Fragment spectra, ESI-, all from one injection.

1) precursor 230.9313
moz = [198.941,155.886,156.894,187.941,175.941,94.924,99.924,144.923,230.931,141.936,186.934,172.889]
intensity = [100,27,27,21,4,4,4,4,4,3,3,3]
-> Likely inorganic or metal-containing ion. (p = 0.80). RT = 2129 s Collision energy 21.5.

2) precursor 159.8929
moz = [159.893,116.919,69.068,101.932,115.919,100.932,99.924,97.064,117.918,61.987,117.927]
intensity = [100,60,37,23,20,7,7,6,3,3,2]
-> Likely inorganic or metal-containing ion. (p = 0.80) The spectrum may be mixed. RT = 2126 s Collision energy 21.5.

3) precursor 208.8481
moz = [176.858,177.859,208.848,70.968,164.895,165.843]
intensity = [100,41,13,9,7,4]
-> Likely inorganic or metal-containing ion. (p = 0.80). RT = 2131 s Collision energy 21.5.

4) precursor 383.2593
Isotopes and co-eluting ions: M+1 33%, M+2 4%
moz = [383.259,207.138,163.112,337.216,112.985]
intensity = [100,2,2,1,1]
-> Likely formula C25H36O3 ([M-H]-, ion C25H35O3-). RT = 2134 s Collision energy 21.5.

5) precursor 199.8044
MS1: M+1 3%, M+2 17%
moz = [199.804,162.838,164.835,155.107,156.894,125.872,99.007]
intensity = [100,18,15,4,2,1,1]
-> Likely inorganic or metal-containing ion. A better scan would help confirm this. (p = 0.78). RT = 2134 s Collision energy 21.5.

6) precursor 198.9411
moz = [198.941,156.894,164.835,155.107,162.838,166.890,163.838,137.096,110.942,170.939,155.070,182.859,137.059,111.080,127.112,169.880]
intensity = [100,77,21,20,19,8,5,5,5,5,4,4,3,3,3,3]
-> Likely inorganic or metal-containing ion. (p = 0.80) The spectrum may be mixed. RT = 2132 s Collision energy 21.5.

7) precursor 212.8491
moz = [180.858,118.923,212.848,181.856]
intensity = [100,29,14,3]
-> Likely inorganic or metal-containing ion. (p = 0.80) The spectrum may be mixed. RT = 2129 s Collision energy 21.5.

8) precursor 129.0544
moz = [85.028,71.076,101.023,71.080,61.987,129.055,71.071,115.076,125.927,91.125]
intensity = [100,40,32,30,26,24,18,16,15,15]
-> Mass differences fit C2H4 to 101.023. The spectrum may be mixed. RT = 2132 s Collision energy 21.5.

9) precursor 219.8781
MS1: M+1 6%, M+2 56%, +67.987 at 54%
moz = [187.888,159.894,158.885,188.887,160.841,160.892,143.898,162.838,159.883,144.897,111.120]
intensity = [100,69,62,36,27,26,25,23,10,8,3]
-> Likely inorganic or metal-containing ion. (p = 0.80). RT = 2128 s Collision energy 21.5.

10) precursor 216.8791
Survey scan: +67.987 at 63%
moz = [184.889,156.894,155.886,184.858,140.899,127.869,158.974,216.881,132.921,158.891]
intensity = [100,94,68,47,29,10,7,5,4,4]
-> Likely inorganic or metal-containing ion. (p = 0.80). RT = 2129 s Collision energy 21.5.

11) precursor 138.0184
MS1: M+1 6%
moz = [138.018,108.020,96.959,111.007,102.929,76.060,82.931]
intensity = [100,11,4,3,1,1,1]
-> Likely inorganic or metal-containing ion. A better scan would help confirm this. (p = 0.78). RT = 2132 s Collision energy 21.5.

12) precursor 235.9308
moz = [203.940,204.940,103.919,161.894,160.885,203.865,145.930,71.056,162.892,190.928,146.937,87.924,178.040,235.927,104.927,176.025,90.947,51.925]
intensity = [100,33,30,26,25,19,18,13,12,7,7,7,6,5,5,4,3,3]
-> Likely inorganic or metal-containing ion. (p = 0.80) The spectrum may be mixed. RT = 2133 s Collision energy 21.5.

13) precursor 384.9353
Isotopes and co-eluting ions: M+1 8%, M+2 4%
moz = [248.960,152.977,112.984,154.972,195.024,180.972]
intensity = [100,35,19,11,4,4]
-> Likely inorganic or metal-containing ion. (p = 0.80). RT = 2128 s Collision energy 21.5.

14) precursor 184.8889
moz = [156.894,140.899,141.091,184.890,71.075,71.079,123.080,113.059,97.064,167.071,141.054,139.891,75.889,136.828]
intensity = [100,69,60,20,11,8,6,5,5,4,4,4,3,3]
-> Mass differences fit CO to 156.894, CO2 to 140.899. The spectrum may be mixed. RT = 2128 s Collision energy 21.5.

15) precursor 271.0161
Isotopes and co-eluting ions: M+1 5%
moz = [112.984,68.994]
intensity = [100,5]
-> Likely inorganic or metal-containing ion. A better scan would help confirm this. (p = 0.78). RT = 2132 s Collision energy 21.5.

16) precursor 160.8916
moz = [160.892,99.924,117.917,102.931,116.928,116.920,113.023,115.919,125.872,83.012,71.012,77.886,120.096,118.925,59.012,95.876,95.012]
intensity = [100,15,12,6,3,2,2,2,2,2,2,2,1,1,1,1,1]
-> Likely inorganic or metal-containing ion. (p = 0.80) The spectrum may be mixed. RT = 2132 s Collision energy 21.5.

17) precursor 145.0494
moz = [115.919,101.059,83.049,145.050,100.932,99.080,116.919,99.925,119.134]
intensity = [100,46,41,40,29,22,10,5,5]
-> Likely inorganic or metal-containing ion. A better scan would help confirm this. (p = 0.78) The spectrum may be mixed. RT = 2128 s Collision energy 21.5.

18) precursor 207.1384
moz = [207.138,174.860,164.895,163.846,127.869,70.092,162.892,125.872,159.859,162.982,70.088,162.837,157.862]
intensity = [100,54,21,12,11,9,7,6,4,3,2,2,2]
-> Likely inorganic or metal-containing ion. (p = 0.80) The spectrum may be mixed. RT = 2129 s Collision energy 21.5.

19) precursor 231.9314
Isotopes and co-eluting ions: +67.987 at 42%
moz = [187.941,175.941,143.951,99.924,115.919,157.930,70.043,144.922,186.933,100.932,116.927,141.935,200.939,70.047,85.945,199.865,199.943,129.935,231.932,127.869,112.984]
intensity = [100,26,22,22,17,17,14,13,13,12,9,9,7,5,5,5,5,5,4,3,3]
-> Likely inorganic or metal-containing ion. (p = 0.80). RT = 2131 s Collision energy 21.5.

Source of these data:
Sample origin: Solanum lycopersicum
MS platform: Thermo Q Exactive Plus Orbitrap
This injection: material: roots; method: C30 reversed phase, negative mode; strain: Moneymaker; treatment: control (no waterlogging); extract: isopropanol/chloroform/methanol lipid extraction
Project: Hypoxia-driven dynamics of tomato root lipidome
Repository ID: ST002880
